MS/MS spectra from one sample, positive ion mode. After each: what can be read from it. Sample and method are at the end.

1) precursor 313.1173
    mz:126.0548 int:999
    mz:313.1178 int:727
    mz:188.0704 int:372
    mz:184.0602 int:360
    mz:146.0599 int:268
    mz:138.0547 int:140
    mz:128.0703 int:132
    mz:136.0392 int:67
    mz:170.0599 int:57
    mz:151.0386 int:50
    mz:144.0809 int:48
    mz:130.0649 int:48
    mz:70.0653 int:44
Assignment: [M+H]+ of C17H16N2O4; best candidate, uncertain: Calipyridone C, Cc1cc(O)cc(=O)n1C(Cc1c[nH]c2ccccc12)C(=O)O. Retention time: 164 s.
Peak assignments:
  m/z 313.1178 C17H17N2O4+ (precursor)
  m/z 188.0704 C11H10NO2+
  m/z 184.0602 C8H10NO4+
  m/z 170.0599 C11H8NO+
  m/z 151.0386 C8H7O3+
  m/z 146.0599 C9H8NO+
  m/z 144.0809 C10H10N+
  m/z 138.0547 C7H8NO2+
  m/z 136.0392 C7H6NO2+
  m/z 130.0649 C9H8N+
  m/z 128.0703 C6H10NO2+
  m/z 126.0548 C6H8NO2+
  m/z 70.0653 C4H8N+
Candidates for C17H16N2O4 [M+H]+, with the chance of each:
  Calipyridone C, Cc1cc(O)cc(=O)n1C(Cc1c[nH]c2ccccc12)C(=O)O (0.50)
  2-(2,6-dihydroxyanilino)-3-(1H-indol-3-yl)propanoic acid, O=C(O)C(Cc1c[nH]c2ccccc12)Nc1c(O)cccc1O (0.03)
  something else (0.47)

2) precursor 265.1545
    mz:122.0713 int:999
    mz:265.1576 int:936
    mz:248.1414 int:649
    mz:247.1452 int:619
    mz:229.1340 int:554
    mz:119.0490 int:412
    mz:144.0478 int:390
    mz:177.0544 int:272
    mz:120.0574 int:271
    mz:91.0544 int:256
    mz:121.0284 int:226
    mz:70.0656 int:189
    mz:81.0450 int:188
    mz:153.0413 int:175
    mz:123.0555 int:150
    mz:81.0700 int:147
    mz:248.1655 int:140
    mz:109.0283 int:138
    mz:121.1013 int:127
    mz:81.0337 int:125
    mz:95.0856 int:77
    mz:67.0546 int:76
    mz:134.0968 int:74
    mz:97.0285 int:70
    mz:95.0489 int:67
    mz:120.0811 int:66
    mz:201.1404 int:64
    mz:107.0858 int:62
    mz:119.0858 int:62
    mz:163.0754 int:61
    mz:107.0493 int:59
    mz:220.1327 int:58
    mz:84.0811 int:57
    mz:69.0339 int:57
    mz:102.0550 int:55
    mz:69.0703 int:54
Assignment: Mass differences fit H2O to 247.1452, 2 H2O to 229.1340. Fragments with one fitting formula: 134.0968 C9H12N+, 123.0555 C6H7N2O+, 121.1013 C9H13+, 120.0811 C8H10N+, 119.0858 C9H11+, 109.0283 C6H5O2+, 107.0858 C8H11+, 107.0493 C7H7O+, 102.0550 C4H8NO2+, 97.0285 C5H5O2+, 95.0856 C7H11+, 95.0489 C6H7O+, 91.0544 C7H7+, 84.0811 C5H10N+, 81.0700 C6H9+, 81.0450 C4H5N2+, 81.0337 C5H5O+, 70.0656 C4H8N+, 69.0703 C5H9+, 69.0339 C4H5O+, 67.0546 C5H7+. Retention time: 172 s.

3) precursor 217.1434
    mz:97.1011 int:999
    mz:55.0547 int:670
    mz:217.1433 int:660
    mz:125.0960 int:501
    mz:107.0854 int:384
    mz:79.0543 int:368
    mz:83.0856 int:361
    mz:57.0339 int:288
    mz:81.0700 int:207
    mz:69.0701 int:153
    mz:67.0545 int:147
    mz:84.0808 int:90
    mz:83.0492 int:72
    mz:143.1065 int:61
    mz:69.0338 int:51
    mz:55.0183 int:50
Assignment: A weak lead: MG 8:0;O, C11H22O5, [M+H-H2O]+. Retention time: 165 s.
Peak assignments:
  m/z 217.1433 C11H21O4+ (precursor)
  m/z 143.1065 C8H15O2+ (loss of C3H6O2)
  m/z 125.0960 C8H13O+ (loss of C3H8O3)
  m/z 107.0854 C8H11+
  m/z 97.1011 C7H13+
  m/z 83.0856 C6H11+
  m/z 83.0492 C5H7O+
  m/z 81.0700 C6H9+
  m/z 79.0543 C6H7+
  m/z 69.0701 C5H9+
  m/z 69.0338 C4H5O+
  m/z 67.0545 C5H7+
  m/z 57.0339 C3H5O+
  m/z 55.0547 C4H7+
  m/z 55.0183 C3H3O+

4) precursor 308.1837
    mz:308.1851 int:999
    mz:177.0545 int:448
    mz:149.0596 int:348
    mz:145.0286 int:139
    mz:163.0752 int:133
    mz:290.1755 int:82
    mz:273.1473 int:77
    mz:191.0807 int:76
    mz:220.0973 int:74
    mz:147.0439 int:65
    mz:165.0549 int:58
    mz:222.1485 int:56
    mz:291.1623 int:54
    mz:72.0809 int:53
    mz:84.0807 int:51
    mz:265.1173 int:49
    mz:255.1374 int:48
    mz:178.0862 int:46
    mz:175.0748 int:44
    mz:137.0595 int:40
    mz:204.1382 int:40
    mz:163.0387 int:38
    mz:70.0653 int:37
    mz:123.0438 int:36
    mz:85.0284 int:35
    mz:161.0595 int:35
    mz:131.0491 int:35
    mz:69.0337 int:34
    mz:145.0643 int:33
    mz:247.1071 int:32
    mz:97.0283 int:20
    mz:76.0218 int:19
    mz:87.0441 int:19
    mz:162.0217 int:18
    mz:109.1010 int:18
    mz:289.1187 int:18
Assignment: Likely calcium adduct ion: CaC17H32S+. Retention time: 164 s.

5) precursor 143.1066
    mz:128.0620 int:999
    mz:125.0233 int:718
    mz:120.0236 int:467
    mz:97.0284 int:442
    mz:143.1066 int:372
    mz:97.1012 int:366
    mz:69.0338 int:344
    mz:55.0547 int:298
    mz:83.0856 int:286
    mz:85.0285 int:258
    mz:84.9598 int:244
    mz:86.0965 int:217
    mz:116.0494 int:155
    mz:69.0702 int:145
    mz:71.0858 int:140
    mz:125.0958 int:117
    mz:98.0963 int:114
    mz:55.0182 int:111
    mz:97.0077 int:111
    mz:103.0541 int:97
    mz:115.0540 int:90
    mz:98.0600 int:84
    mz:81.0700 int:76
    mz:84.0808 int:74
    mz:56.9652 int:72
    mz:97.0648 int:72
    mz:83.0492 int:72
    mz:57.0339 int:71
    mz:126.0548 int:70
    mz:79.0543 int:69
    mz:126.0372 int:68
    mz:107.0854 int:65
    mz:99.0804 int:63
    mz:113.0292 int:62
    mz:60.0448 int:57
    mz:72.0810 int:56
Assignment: Mass differences fit H2O to 125.0958, CH2O2 to 97.1012, C2H4O2 to 83.0856. Fragments with one fitting formula: 125.0958 C8H13O+, 99.0804 C6H11O+, 98.0963 C6H12N+, 98.0600 C5H8NO+, 97.1012 C7H13+, 97.0648 C6H9O+, 86.0965 C5H12N+, 85.0285 C4H5O2+, 84.0808 C5H10N+, 83.0856 C6H11+, 83.0492 C5H7O+, 81.0700 C6H9+, 72.0810 C4H10N+, 71.0858 C5H11+, 69.0702 C5H9+, 69.0338 C4H5O+, 57.0339 C3H5O+, 55.0547 C4H7+, 55.0182 C3H3O+. Retention time: 167 s.

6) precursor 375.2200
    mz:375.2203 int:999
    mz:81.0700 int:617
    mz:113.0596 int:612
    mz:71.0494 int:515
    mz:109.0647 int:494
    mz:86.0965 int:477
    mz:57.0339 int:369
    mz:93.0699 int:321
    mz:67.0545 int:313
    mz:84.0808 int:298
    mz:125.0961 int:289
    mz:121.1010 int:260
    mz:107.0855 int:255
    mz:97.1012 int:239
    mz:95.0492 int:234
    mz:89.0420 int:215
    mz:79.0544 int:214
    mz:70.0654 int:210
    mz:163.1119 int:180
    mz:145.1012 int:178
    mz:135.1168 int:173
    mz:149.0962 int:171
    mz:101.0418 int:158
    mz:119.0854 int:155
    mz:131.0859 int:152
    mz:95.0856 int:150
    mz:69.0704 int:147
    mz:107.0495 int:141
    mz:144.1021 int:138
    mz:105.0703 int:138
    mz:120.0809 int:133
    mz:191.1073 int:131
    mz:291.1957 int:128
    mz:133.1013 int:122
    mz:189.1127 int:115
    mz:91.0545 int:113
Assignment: Fragments with one fitting formula: 163.1119 C11H15O+, 149.0962 C10H13O+, 145.1012 C11H13+, 144.1021 C7H14NO2+, 135.1168 C10H15+, 133.1013 C10H13+, 131.0859 C10H11+, 125.0961 C8H13O+, 121.1010 C9H13+, 120.0809 C8H10N+, 119.0854 C9H11+, 113.0596 C6H9O2+, 109.0647 C7H9O+, 107.0855 C8H11+, 107.0495 C7H7O+, 105.0703 C8H9+, 97.1012 C7H13+, 95.0856 C7H11+, 95.0492 C6H7O+, 93.0699 C7H9+, 91.0545 C7H7+, 86.0965 C5H12N+, 84.0808 C5H10N+, 81.0700 C6H9+, 79.0544 C6H7+, 71.0494 C4H7O+, 70.0654 C4H8N+, 69.0704 C5H9+, 67.0545 C5H7+, 57.0339 C3H5O+. Retention time: 170 s.

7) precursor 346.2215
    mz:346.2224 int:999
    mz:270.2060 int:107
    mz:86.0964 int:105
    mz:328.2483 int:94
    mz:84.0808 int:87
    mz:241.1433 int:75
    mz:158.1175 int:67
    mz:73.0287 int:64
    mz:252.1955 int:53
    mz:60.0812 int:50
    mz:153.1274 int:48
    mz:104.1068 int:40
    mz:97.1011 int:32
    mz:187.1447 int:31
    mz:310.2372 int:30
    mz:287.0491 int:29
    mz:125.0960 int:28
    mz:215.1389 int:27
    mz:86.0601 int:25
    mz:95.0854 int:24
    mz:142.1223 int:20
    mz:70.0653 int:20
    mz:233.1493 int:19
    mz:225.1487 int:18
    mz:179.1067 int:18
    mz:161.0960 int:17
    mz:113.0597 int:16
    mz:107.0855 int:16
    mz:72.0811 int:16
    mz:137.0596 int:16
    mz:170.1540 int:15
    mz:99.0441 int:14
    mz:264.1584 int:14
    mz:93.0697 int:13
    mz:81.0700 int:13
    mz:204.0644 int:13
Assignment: Best ion formula, uncertain: C17H32NO6+. This scan alone may not settle the call. Retention time: 170 s.
Peak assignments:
  m/z 346.2224 C17H32NO6+ (precursor)
  m/z 270.2060 C15H28NO3+ (loss of C2H4O3)
  m/z 264.1584 C15H22NO3+ (loss of C2H10O3)
  m/z 252.1955 C15H26NO2+ (loss of C2H6O4)
  m/z 241.1433 C13H21O4+
  m/z 225.1487 C13H21O3+
  m/z 179.1067 C11H15O2+
  m/z 170.1540 C10H20NO+
  m/z 161.0960 C11H13O+
  m/z 158.1175 C8H16NO2+
  m/z 153.1274 C10H17O+
  m/z 142.1223 C8H16NO+
  m/z 137.0596 C8H9O2+
  m/z 125.0960 C8H13O+
  m/z 113.0597 C6H9O2+
  m/z 107.0855 C8H11+
  m/z 104.1068 C5H14NO+
  m/z 99.0441 C5H7O2+
  m/z 97.1011 C7H13+
  m/z 95.0854 C7H11+
  m/z 93.0697 C7H9+
  m/z 86.0964 C5H12N+
  m/z 86.0601 C4H8NO+
  m/z 84.0808 C5H10N+
  m/z 81.0700 C6H9+
  m/z 73.0287 C3H5O2+
  m/z 72.0811 C4H10N+
  m/z 70.0653 C4H8N+
  m/z 60.0812 C3H10N+

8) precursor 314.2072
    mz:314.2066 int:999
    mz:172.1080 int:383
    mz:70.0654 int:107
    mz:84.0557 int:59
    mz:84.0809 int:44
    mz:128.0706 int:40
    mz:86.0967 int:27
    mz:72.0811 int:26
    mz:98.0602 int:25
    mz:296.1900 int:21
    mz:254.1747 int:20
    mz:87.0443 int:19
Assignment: Best ion formula, uncertain: C15H28N3O4+. This scan alone may not settle the call. Retention time: 169 s.
Peak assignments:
  m/z 314.2066 C15H28N3O4+ (precursor)
  m/z 254.1747 C14H24NO3+ (loss of CH4N2O)
  m/z 172.1080 C7H14N3O2+
  m/z 128.0706 C6H10NO2+
  m/z 98.0602 C5H8NO+
  m/z 87.0443 C4H7O2+
  m/z 86.0967 C5H12N+
  m/z 84.0809 C5H10N+
  m/z 84.0557 C3H6N3+
  m/z 72.0811 C4H10N+
  m/z 70.0654 C4H8N+
Candidates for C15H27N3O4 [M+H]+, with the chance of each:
  CC(C)=CCCC(C(=O)O)C1CN(CC(O)CCO)C(=N)N1 (0.28)
  something else (0.72)

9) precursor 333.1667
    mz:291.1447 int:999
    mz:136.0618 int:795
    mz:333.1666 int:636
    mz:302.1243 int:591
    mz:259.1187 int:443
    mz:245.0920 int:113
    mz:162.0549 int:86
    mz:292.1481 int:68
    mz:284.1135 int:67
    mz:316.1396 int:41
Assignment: Best ion formula, uncertain: C15H21N6O3+. This scan alone may not settle the call. Retention time: 172 s.
Peak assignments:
  m/z 333.1666 C15H21N6O3+ (precursor)
  m/z 316.1396 C15H18N5O3+ (loss of NH3)
  m/z 302.1243 C14H16N5O3+ (loss of CH5N)
  m/z 291.1447 C14H19N4O3+ (loss of CH2N2)
  m/z 284.1135 C14H14N5O2+ (loss of CH7NO)
  m/z 259.1187 C13H15N4O2+ (loss of C2H6N2O)
  m/z 245.0920 C13H13N2O3+ (loss of C2H8N4)
  m/z 162.0549 C9H8NO2+
  m/z 136.0618 C5H6N5+

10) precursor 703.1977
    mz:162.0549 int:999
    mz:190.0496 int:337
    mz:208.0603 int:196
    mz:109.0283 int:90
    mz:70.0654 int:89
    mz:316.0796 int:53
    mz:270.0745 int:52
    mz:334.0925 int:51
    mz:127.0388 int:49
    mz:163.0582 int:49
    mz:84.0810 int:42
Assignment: Fragments with one fitting formula: 109.0283 C6H5O2+, 70.0654 C4H8N+. Retention time: 169 s.

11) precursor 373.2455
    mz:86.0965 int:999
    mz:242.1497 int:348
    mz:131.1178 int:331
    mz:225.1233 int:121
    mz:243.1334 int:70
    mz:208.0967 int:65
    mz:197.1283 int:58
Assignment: Tentatively Gln-Leu-Ile, CCC(C)C(NC(=O)C(CC(C)C)NC(=O)C(N)CCC(N)=O)C(=O)O or a related isomer (C17H32N4O5, [M+H]+). Retention time: 168 s.
Peak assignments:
  m/z 243.1334 C11H19N2O4+
  m/z 242.1497 C11H20N3O3+
  m/z 225.1233 C11H17N2O3+
  m/z 197.1283 C10H17N2O2+
  m/z 131.1178 C6H15N2O+
  m/z 86.0965 C5H12N+

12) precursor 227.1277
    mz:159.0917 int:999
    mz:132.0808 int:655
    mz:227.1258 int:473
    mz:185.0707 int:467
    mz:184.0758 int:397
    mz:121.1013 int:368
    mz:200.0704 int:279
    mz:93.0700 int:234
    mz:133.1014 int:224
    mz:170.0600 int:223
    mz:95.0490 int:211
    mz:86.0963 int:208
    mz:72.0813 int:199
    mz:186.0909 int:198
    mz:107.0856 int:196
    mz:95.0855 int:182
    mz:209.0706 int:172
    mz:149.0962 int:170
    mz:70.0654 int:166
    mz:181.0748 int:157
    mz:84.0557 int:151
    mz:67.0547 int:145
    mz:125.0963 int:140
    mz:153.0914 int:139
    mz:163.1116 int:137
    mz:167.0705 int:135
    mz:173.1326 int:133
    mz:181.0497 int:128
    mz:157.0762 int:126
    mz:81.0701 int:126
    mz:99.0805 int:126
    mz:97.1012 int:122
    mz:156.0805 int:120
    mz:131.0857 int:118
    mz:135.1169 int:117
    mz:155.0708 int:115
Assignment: Mass differences fit CH2O2 + H2O to 163.1116, C5H8O4 to 95.0855, C6H10O4 to 81.0701. Fragments with one fitting formula: 173.1326 C13H17+, 167.0705 C9H11O3+, 163.1116 C11H15O+, 159.0917 C10H11N2+, 157.0762 C10H9N2+, 156.0805 C11H10N+, 155.0708 C8H11O3+, 153.0914 C9H13O2+, 149.0962 C10H13O+, 135.1169 C10H15+, 133.1014 C10H13+, 132.0808 C9H10N+, 125.0963 C8H13O+, 121.1013 C9H13+, 107.0856 C8H11+, 99.0805 C6H11O+, 97.1012 C7H13+, 95.0855 C7H11+, 95.0490 C6H7O+, 93.0700 C7H9+, 86.0963 C5H12N+, 84.0557 C3H6N3+, 81.0701 C6H9+, 72.0813 C4H10N+, 70.0654 C4H8N+, 67.0547 C5H7+. Retention time: 172 s.

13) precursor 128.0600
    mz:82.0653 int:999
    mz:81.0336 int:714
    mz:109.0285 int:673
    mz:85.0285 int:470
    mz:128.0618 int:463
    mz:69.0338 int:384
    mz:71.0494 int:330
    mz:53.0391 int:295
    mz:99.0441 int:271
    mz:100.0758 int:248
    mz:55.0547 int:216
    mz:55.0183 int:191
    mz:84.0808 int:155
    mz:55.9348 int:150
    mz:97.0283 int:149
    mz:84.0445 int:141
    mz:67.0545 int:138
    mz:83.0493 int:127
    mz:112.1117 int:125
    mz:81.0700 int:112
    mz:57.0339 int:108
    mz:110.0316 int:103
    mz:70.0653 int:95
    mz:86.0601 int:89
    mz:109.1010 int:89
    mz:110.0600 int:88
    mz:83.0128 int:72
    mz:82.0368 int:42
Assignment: Fragments with one fitting formula: 99.0441 C5H7O2+, 86.0601 C4H8NO+, 85.0285 C4H5O2+, 84.0445 C4H6NO+, 83.0493 C5H7O+, 83.0128 C4H3O2+, 82.0653 C5H8N+, 81.0336 C5H5O+, 71.0494 C4H7O+, 70.0653 C4H8N+, 69.0338 C4H5O+, 67.0545 C5H7+, 57.0339 C3H5O+, 55.0547 C4H7+, 55.0183 C3H3O+, 53.0391 C4H5+. Retention time: 169 s.

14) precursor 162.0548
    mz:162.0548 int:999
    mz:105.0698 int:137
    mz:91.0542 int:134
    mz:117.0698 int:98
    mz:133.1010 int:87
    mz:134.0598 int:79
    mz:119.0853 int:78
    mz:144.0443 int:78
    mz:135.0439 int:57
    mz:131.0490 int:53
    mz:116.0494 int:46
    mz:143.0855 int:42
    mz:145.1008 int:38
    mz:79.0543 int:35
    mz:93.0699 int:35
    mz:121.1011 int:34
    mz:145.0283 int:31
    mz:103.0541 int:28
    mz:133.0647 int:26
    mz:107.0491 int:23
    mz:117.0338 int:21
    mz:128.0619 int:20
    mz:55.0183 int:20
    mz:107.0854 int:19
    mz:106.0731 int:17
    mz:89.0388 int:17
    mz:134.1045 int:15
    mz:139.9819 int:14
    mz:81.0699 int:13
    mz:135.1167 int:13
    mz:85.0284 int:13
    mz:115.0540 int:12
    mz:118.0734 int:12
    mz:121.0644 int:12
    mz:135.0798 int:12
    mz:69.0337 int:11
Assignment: Best ion formula, uncertain: C9H8NO2+. Retention time: 165 s.

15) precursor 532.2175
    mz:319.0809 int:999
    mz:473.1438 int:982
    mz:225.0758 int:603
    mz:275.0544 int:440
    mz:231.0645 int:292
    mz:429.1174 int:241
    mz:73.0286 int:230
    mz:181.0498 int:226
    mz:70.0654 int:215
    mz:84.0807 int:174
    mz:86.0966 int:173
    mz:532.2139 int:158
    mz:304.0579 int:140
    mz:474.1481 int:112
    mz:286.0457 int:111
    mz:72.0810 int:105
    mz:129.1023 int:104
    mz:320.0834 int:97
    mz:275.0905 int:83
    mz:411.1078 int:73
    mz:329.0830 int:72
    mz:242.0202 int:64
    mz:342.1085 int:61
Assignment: Best ion formula, uncertain: C27H34NO10+. Retention time: 170 s.
Peak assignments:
  m/z 532.2139 C27H34NO10+ (precursor)
  m/z 473.1438 C24H25O10+ (loss of C3H9N)
  m/z 429.1174 C22H21O9+
  m/z 319.0809 C16H15O7+
  m/z 304.0579 C15H12O7+•
  m/z 275.0905 C15H15O5+
  m/z 275.0544 C14H11O6+
  m/z 231.0645 C13H11O4+
  m/z 225.0758 C11H13O5+
  m/z 181.0498 C9H9O4+
  m/z 86.0966 C5H12N+
  m/z 84.0807 C5H10N+
  m/z 73.0286 C3H5O2+
  m/z 72.0810 C4H10N+
  m/z 70.0654 C4H8N+

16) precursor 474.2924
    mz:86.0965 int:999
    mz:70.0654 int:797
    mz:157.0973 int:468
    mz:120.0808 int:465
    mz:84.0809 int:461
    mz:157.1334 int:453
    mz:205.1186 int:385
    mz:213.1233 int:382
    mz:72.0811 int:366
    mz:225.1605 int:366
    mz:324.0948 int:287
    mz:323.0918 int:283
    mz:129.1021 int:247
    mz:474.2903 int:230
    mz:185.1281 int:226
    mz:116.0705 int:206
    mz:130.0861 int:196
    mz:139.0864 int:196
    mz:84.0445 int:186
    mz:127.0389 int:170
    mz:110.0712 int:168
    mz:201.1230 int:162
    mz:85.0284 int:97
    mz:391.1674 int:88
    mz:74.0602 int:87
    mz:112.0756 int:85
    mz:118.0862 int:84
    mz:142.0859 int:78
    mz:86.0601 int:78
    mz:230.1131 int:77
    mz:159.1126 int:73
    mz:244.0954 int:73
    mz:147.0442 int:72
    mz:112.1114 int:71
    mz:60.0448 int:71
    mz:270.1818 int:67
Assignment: Best ion formula, uncertain: C21H40N5O7+. Retention time: 167 s.
Peak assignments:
  m/z 474.2903 C21H40N5O7+ (precursor)
  m/z 270.1818 C13H24N3O3+
  m/z 230.1131 C9H16N3O4+
  m/z 225.1605 C12H21N2O2+
  m/z 213.1233 C10H17N2O3+
  m/z 205.1186 C8H17N2O4+
  m/z 201.1230 C9H17N2O3+
  m/z 185.1281 C9H17N2O2+
  m/z 159.1126 C7H15N2O2+
  m/z 157.1334 C8H17N2O+
  m/z 157.0973 C7H13N2O2+
  m/z 147.0442 C9H7O2+
  m/z 142.0859 C7H12NO2+
  m/z 139.0864 C7H11N2O+
  m/z 130.0861 C6H12NO2+
  m/z 129.1021 C6H13N2O+
  m/z 127.0389 C6H7O3+
  m/z 120.0808 C8H10N+
  m/z 118.0862 C5H12NO2+
  m/z 116.0705 C5H10NO2+
  m/z 112.1114 C7H14N+
  m/z 112.0756 C6H10NO+
  m/z 110.0712 C5H8N3+
  m/z 86.0965 C5H12N+
  m/z 86.0601 C4H8NO+
  m/z 85.0284 C4H5O2+
  m/z 84.0809 C5H10N+
  m/z 84.0445 C4H6NO+
  m/z 74.0602 C3H8NO+
  m/z 72.0811 C4H10N+
  m/z 70.0654 C4H8N+
  m/z 60.0448 C2H6NO+

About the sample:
Source given for the study: C57BL/6N
Instrument: Q Exactive
Preparation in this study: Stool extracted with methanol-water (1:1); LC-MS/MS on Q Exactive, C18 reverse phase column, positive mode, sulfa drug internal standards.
Material: control food
Latitude and longitude as deposited: 42.06 N, 87.67 W
Method: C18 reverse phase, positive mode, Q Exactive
Time: necropsy
Extract: methanol-water (1:1)
Data set: ONR Primary - Stool
